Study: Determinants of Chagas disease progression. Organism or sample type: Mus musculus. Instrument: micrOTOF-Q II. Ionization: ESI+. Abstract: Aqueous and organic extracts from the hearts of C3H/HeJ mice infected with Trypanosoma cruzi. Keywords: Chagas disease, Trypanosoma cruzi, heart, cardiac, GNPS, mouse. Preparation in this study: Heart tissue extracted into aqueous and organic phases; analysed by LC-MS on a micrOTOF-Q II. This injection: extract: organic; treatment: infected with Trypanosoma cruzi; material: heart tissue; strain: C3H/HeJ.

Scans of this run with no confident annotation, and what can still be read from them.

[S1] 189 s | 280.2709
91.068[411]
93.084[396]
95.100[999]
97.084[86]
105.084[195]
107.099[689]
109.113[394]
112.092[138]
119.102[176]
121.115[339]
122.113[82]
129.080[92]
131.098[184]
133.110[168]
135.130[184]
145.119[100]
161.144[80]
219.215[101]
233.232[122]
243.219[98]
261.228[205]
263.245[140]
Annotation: Precursor loses NH3 to 263.245.

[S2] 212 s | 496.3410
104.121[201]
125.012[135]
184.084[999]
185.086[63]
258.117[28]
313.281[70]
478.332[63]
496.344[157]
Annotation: Composition C24H51NO7P+; not identified further. This scan alone may not settle the call.
Peaks: 478.332: C24H49NO6P+ (H2O lost); 496.344: C24H51NO7P+ (precursor)

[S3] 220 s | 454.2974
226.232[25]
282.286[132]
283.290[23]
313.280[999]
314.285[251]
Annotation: Composition C21H45NO7P+; not identified further. This scan alone may not settle the call.
